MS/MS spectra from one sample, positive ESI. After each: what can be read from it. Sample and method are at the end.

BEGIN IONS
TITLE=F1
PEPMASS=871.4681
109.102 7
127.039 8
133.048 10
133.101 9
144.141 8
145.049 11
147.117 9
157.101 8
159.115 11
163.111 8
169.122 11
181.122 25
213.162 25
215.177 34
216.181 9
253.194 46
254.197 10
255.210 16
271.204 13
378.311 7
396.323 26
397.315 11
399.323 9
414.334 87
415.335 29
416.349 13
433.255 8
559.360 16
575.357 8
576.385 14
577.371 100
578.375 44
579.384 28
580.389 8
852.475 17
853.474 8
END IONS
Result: Likely formula C44H70O17 ([M+H]+, ion C44H71O17+). RT = 202 s.
Chance of each structure for C44H70O17 [M+H]+: CC1=C(CCC(C)COC2OC(CO)C(O)C(O)C2O)OC2CC3C4CC=C5CC(OC6OC(CO)C(OC7OCC(O)C(O)C7O)C(O)C6O)CCC5(C)C4CCC3(C)C12, p=0.06; Capsicoside C3, CC1CCC2(OC1)OC1CC3C4CC=C5CC(OC6OC(CO)C(OC7OC(CO)C(O)C(OC8OCC(O)C(O)C8O)C7O)C(O)C6O)CCC5(C)C4CCC3(C)C1C2C, p=0.05; CC1CCC2(OC1)OC1CC3C4CC=C5CC(OC6OC(CO)C(OC7OC(COC8OCC(O)C(O)C8O)C(O)C(O)C7O)C(O)C6O)CCC5(C)C4CCC3(C)C1C2C (in silico), p=0.04; other, p=0.85

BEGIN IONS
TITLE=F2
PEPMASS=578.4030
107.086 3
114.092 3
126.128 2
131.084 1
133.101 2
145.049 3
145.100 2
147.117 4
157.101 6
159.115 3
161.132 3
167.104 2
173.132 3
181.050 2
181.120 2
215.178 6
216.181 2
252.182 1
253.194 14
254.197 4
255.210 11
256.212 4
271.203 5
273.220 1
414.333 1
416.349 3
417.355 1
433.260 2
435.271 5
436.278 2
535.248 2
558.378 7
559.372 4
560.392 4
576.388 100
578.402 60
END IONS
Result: Ion formula probably C33H56NO7+. RT = 201 s

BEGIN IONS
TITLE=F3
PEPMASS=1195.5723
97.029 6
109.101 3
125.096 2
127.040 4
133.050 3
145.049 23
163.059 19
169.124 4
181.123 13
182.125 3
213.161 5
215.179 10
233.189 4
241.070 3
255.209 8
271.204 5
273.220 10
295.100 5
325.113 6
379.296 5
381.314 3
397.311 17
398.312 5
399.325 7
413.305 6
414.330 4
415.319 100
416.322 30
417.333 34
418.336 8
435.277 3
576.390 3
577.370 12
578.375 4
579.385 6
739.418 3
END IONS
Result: Tentatively CC(CCC1(O)OC2CC3C4CC=C5CC(OC6OC(CO)C(OC7OC(CO)C(O)C(OC8OCC(O)C(O)C8O)C7OC7OC(CO)C(O)C(O)C7O)C(O)C6O)CCC5(C)C4CCC3(C)C2C1C)COC1OC(CO)C(O)C(O)C1O or a related isomer (C56H92O28, [M+H-H2O]+). RT = 200 s

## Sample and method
Organism: Solanum lycopersicum
Instrument: maXis
Study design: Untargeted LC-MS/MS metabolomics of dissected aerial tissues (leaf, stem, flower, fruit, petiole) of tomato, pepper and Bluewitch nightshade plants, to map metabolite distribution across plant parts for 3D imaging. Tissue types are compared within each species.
Material: petiole
Method: maXis QTOF, C18, positive mode
Study: 3D Nightshade MaXis
Repository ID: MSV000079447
